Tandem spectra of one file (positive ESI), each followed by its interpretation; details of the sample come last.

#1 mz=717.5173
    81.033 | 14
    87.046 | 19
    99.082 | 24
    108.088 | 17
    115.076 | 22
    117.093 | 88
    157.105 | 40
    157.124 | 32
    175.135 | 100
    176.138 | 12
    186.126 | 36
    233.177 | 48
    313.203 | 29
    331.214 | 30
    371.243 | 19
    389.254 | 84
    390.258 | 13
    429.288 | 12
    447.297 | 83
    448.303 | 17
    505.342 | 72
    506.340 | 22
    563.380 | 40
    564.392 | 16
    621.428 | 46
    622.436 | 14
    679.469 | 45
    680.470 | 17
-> Ranked ion formulas (unconfirmed): C39H74O9P+ (score 0.09, explains 92%). By mass alone: 87.046 C4H7O2+. RT 9.2 min.

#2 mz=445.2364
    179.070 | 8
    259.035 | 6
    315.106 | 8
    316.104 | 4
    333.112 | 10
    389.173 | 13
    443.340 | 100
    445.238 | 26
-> Best ion formula, uncertain: C20H39NaO7P+. Much of the strong signal is not assigned to this ion. RT 9.7 min.

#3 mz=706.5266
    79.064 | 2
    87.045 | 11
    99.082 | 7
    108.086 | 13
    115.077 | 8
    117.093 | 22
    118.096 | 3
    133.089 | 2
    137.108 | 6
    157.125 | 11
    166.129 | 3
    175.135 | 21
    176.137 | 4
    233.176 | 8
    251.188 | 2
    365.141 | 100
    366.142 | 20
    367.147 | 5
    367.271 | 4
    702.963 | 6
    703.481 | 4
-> By mass alone: 157.125 C9H17O2+, 87.045 C4H7O2+. RT 9.2 min.

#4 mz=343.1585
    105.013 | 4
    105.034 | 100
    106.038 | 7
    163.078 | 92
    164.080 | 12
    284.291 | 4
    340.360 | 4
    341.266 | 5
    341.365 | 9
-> Tentatively Di(propylene glycol) dibenzoate, CC(COCC(C)OC(=O)c1ccccc1)OC(=O)c1ccccc1 (C20H22O5, [M+H]+). Estimated probability 0.60. RT 9.4 min.
Possible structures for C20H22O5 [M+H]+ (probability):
- Di(propylene glycol) dibenzoate, CC(COCC(C)OC(=O)c1ccccc1)OC(=O)c1ccccc1: 0.60
- 2-(2-benzoyloxypropoxy)propyl benzoate, CC(COC(=O)c1ccccc1)OCC(C)OC(=O)c1ccccc1: 0.11
- 3-(3-benzoyloxypropoxy)propyl benzoate, O=C(OCCCOCCCOC(=O)c1ccccc1)c1ccccc1: 0.10
- 2-(1-benzoyloxypropan-2-yloxy)propyl benzoate, CC(COC(=O)c1ccccc1)OC(C)COC(=O)c1ccccc1: 0.09
- other: 0.10
Annotated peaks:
- m/z 105.034 C7H5O+
- m/z 163.078 C10H11O2+

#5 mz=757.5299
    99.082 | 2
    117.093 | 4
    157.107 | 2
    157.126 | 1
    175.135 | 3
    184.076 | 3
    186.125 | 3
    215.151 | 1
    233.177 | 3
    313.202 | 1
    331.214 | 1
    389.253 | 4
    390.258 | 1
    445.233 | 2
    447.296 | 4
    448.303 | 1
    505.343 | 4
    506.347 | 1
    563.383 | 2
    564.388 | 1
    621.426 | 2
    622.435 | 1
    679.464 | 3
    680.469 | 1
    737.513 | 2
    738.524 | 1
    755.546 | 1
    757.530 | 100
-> Best ion formula, uncertain: C42H75N2NaO6P+. This ion alone may not settle the call. Estimated probability 0.88. RT 9.4 min.
Annotated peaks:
- m/z 99.082 C6H11O+
- m/z 117.093 C6H13O2+
- m/z 175.135 C9H19O3+
- m/z 186.125 C11H17NNa+
- m/z 447.296 C20H45N2NaO5P+
- m/z 757.530 C42H75N2NaO6P+ precursor

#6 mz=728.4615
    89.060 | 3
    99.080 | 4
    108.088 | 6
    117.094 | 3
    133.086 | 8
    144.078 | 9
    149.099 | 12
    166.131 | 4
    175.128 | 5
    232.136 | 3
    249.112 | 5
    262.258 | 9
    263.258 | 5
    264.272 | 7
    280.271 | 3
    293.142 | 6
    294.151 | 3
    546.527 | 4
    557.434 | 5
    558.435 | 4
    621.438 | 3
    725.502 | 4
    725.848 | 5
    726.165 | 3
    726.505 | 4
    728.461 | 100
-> By mass alone: 117.094 C6H13O2+, 89.060 C4H9O2+. RT 10.0 min.

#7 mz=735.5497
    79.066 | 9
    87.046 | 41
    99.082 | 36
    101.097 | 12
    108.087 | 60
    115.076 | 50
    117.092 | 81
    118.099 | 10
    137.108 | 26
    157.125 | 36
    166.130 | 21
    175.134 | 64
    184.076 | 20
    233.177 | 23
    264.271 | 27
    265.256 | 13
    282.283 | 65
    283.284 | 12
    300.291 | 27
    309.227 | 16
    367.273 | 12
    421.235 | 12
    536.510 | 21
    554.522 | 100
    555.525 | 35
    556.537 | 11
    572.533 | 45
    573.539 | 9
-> Best ion formula, uncertain: C42H76N2O6P+. This scan alone may not settle the call. Estimated probability 0.83. RT 9.5 min.
Annotated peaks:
- m/z 87.046 C4H7O2+
- m/z 99.082 C6H11O+
- m/z 101.097 C6H13O+
- m/z 115.076 C6H11O2+
- m/z 117.092 C6H13O2+
- m/z 137.108 C8H13N2+
- m/z 157.125 C9H17O2+
- m/z 175.134 C9H19O3+
- m/z 264.271 C18H34N+
- m/z 265.256 C18H33O+
- m/z 282.283 C18H36NO+
- m/z 300.291 C18H38NO2+
- m/z 367.273 C17H40N2O4P+
- m/z 536.510 C34H66NO3+

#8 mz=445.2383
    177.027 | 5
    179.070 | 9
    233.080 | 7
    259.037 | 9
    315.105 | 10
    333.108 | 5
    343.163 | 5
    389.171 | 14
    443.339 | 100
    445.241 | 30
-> Best ion formula, uncertain: C20H39NaO7P+. Much of the strong signal is not assigned to this ion. RT 9.8 min.

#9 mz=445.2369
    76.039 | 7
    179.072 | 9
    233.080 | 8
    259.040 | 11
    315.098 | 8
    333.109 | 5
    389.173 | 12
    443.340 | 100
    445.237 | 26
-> Best ion formula, uncertain: C20H39NaO7P+. Much of the strong signal is not assigned to this ion. RT 9.5 min.

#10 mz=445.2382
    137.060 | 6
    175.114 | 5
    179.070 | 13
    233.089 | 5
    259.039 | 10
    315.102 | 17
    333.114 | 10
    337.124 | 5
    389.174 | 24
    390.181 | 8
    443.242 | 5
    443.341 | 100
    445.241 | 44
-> Best ion formula, uncertain: C20H39NaO7P+. RT 9.9 min.

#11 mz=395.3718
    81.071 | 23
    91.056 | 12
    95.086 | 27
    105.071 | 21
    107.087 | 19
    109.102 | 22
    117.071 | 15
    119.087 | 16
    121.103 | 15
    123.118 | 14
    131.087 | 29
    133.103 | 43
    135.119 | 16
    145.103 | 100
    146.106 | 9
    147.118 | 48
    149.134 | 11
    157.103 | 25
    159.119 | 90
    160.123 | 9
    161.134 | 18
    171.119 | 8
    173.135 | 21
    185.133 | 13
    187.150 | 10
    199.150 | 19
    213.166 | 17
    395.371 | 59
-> Best ion formula, uncertain: C29H47+. Class: Steroids and steroid derivatives. Estimated probability 0.88. RT 9.2 min.
Possible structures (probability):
- Ikshusterol, CCC(CCC(C)C1CCC2C3C(O)C=C4CC(O)CCC4(C)C3CCC12C)C(C)C as [M+H-2H2O]+: 0.19
- Stigmast-4-ene-3,6-diol, CCC(CCC(C)C1CCC2C3CC(O)C4=CC(O)CCC4(C)C3CCC12C)C(C)C as [M+H-2H2O]+: 0.04
- CCC(CCC(C)C1CCC2C3C=CC4=CC=CCC4(C)C3CCC12C)C(C)C as [M+H]+: 0.04
- other: 0.73
Annotated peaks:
- m/z 81.071 C6H9+
- m/z 91.056 C7H7+
- m/z 95.086 C7H11+
- m/z 105.071 C8H9+
- m/z 107.087 C8H11+
- m/z 109.102 C8H13+
- m/z 117.071 C9H9+
- m/z 119.087 C9H11+
- m/z 121.103 C9H13+
- m/z 123.118 C9H15+
- m/z 131.087 C10H11+
- m/z 133.103 C10H13+
- m/z 135.119 C10H15+
- m/z 145.103 C11H13+
- m/z 147.118 C11H15+
- m/z 149.134 C11H17+
- m/z 157.103 C12H13+
- m/z 159.119 C12H15+
- m/z 161.134 C12H17+
- m/z 171.119 C13H15+
- m/z 173.135 C13H17+
- m/z 185.133 C14H17+
- m/z 187.150 C14H19+
- m/z 199.150 C15H19+
- m/z 213.166 C16H21+
- m/z 395.371 C29H47+ precursor

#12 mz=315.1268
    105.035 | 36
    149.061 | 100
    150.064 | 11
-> Likely Diethylene glycol dibenzoate, O=C(OCCOCCOC(=O)c1ccccc1)c1ccccc1 or a close isomer (C18H18O5, [M+H]+). Estimated probability 0.89. RT 9.3 min.
Possible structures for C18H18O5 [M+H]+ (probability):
- Diethylene glycol dibenzoate, O=C(OCCOCCOC(=O)c1ccccc1)c1ccccc1: 0.45
- other: 0.55
Annotated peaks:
- m/z 105.035 C7H5O+
- m/z 149.061 C9H9O2+

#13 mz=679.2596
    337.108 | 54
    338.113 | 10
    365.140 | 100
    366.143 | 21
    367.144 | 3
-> Ranked ion formulas (unconfirmed): C40H39O10+ (score 0.16, explains 100%). RT 9.7 min.

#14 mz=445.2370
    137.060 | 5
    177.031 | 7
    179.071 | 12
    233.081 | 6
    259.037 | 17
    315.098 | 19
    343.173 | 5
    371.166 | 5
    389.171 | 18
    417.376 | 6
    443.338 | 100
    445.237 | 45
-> Best ion formula, uncertain: C20H39NaO7P+. RT 9.9 min.

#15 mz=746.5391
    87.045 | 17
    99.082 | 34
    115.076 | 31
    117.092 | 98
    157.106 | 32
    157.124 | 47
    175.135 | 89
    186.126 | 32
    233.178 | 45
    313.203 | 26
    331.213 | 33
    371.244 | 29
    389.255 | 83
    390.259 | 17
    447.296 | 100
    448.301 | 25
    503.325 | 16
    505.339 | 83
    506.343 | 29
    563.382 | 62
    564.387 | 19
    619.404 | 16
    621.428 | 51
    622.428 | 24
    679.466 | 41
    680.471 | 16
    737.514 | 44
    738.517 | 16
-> By mass alone: 87.045 C4H7O2+. RT 9.4 min.

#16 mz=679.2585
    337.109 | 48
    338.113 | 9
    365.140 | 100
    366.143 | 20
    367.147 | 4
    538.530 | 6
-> Ranked ion formulas (unconfirmed): C40H39O10+ (score 0.19, explains 86%). RT 9.2 min.

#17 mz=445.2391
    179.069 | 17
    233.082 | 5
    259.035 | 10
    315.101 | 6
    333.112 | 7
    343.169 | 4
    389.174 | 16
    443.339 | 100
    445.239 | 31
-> Best ion formula, uncertain: C20H39NaO7P+. This scan alone may not settle the call. Much of the strong signal is not assigned to this ion. RT 9.7 min.

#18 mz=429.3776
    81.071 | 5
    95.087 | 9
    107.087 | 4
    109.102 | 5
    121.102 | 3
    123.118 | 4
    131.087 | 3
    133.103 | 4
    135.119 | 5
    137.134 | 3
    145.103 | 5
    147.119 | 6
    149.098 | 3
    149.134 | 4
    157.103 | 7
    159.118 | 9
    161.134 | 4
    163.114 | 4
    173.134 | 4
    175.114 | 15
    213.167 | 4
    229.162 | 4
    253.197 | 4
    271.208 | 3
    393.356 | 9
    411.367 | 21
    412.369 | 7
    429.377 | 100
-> Tentatively CCC(CCC(C)C1CCC2C3C(=O)C=C4CC(O)CCC4(C)C3CCC12C)C(C)C or a related isomer (C29H48O2, [M+H]+). Class: Steroids and steroid derivatives. Estimated probability 0.51. RT 9.4 min.
Possible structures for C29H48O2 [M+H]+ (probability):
- CCC(CCC(C)C1CCC2C3C(=O)C=C4CC(O)CCC4(C)C3CCC12C)C(C)C: 0.24
- 6alpha-hydroxystigmast-4-en-3-one, CCC(CCC(C)C1CCC2C3CC(O)C4=CC(=O)CCC4(C)C3CCC12C)C(C)C: 0.10
- CCC(CCC(C)C1CCC2C3C(C=O)=C4CC(O)CCC4(C)C3CCC12C)C(C)C: 0.05
- other: 0.61
Annotated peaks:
- m/z 81.071 C6H9+
- m/z 95.087 C7H11+
- m/z 107.087 C8H11+
- m/z 109.102 C8H13+
- m/z 121.102 C9H13+
- m/z 123.118 C9H15+
- m/z 131.087 C10H11+
- m/z 133.103 C10H13+
- m/z 135.119 C10H15+
- m/z 137.134 C10H17+
- m/z 145.103 C11H13+
- m/z 147.119 C11H15+
- m/z 149.098 C10H13O+
- m/z 149.134 C11H17+
- m/z 157.103 C12H13+
- m/z 159.118 C12H15+
- m/z 161.134 C12H17+
- m/z 163.114 C11H15O+
- m/z 173.134 C13H17+
- m/z 175.114 C12H15O+
- m/z 213.167 C16H21+
- m/z 229.162 C16H21O+
- m/z 271.208 C19H27O+
- m/z 393.356 C29H45+ (loss of 2 H2O)
- m/z 411.367 C29H47O+ (loss of H2O)
- m/z 429.377 C29H49O2+ precursor

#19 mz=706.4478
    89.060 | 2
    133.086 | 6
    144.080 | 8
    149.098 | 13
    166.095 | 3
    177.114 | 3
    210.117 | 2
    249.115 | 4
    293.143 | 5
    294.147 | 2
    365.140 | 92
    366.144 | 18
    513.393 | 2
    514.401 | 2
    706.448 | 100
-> Ranked ion formulas (unconfirmed): C39H65NO8P+ (score 0.24, explains 94%). RT 10.0 min.

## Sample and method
Organism or sample type: Homo sapiens
MS platform: maXis
Preparation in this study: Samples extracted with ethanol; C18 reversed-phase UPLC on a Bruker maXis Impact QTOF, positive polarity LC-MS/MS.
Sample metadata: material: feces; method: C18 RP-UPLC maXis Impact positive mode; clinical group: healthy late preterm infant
